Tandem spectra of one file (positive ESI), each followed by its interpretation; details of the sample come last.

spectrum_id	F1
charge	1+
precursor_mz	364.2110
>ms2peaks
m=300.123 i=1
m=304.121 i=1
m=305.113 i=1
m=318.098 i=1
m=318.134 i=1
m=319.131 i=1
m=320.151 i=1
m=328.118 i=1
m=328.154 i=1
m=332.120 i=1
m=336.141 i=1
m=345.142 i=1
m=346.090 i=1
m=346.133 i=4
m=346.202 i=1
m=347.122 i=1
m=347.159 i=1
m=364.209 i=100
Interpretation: Tentative composition C20H30NO5+. A better scan would help confirm this. Eluted at 167 s.

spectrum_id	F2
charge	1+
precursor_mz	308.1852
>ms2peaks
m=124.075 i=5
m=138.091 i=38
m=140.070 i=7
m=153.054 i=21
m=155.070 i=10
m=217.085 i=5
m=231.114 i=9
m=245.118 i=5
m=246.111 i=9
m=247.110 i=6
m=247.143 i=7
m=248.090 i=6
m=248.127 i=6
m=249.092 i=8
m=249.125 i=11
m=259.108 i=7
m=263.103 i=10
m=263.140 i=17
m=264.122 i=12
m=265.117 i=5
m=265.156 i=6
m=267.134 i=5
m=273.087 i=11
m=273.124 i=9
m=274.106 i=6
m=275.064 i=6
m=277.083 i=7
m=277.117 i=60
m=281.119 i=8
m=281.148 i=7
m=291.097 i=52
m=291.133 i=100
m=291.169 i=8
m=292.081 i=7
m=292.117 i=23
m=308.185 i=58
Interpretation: Likely metal adduct ion. Eluted at 176 s.

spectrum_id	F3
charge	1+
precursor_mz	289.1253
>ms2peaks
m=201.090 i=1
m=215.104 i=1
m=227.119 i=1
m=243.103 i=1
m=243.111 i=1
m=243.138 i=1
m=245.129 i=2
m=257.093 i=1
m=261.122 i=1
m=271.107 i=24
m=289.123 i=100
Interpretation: The ion is C11H22NaO7+. Another ion of the same compound would help confirm this. Eluted at 182 s.

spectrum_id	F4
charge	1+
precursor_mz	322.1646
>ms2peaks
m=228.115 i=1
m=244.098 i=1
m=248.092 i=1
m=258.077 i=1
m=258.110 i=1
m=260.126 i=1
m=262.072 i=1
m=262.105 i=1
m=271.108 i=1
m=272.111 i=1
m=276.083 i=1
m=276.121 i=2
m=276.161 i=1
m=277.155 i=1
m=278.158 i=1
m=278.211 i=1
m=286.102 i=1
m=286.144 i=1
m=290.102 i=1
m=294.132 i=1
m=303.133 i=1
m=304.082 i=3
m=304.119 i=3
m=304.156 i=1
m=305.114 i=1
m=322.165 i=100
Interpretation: Neutral losses: C2H4 to 294.132, 2 H2O to 286.144, C2H6O to 276.121. Eluted at 172 s.

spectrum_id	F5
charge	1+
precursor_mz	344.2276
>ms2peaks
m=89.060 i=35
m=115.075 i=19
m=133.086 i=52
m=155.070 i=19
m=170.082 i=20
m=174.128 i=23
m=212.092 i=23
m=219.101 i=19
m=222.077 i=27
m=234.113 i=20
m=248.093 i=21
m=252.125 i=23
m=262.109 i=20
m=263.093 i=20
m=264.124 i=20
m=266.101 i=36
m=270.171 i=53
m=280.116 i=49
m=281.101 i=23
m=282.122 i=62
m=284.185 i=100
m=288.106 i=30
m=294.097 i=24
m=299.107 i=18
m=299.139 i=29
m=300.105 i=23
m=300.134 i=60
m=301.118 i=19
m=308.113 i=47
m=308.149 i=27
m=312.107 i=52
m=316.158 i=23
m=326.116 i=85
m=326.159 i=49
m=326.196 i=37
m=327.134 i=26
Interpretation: Tentative composition C14H34NO8+. Eluted at 179 s.

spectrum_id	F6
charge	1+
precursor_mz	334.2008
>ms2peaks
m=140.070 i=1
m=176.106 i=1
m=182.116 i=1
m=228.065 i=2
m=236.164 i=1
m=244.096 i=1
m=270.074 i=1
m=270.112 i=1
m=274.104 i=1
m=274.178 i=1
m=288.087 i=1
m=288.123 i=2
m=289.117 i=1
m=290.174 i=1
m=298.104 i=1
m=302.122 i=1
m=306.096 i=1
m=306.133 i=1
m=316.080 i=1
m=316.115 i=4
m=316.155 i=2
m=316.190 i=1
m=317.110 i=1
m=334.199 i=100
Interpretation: Likely metal adduct ion. Eluted at 170 s.

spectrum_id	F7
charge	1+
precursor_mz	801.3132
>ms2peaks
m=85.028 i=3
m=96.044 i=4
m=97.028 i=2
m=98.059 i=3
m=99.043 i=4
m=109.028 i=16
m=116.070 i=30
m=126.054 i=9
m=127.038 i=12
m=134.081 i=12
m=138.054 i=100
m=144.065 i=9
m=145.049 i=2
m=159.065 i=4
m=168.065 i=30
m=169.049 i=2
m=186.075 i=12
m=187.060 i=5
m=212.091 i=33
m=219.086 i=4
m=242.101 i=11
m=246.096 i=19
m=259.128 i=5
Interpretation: Tentative composition C32H53N2O21+. Eluted at 174 s.
Peak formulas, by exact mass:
  109.028 = C6H5O2+
  116.070 = C5H10NO2+
  126.054 = C6H8NO2+
  127.038 = C6H7O3+
  134.081 = C5H12NO3+
  138.054 = C7H8NO2+
  144.065 = C6H10NO3+
  159.065 = C7H11O4+
  168.065 = C8H10NO3+
  186.075 = C8H12NO4+
  187.060 = C8H11O5+
  212.091 = C10H14NO4+
  242.101 = C11H16NO5+
  246.096 = C10H16NO6+
  259.128 = C11H19N2O5+

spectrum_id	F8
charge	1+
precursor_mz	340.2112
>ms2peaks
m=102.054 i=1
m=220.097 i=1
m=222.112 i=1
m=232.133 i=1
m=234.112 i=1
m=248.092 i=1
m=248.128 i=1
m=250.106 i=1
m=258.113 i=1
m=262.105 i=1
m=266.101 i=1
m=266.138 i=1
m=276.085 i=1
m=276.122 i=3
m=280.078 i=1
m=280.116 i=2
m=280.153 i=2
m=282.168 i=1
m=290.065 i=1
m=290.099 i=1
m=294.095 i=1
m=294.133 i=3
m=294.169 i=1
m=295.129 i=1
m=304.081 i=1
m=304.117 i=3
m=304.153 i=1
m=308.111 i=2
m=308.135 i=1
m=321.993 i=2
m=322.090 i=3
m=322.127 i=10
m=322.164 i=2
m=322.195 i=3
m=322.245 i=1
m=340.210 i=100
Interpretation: Probably not a sample metabolite as such: calcium adduct ion, CaC12H34N3O5+. Eluted at 174 s.

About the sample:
Source given for the study: environmental samples
Instrument: LTQ Orbitrap Elite
Study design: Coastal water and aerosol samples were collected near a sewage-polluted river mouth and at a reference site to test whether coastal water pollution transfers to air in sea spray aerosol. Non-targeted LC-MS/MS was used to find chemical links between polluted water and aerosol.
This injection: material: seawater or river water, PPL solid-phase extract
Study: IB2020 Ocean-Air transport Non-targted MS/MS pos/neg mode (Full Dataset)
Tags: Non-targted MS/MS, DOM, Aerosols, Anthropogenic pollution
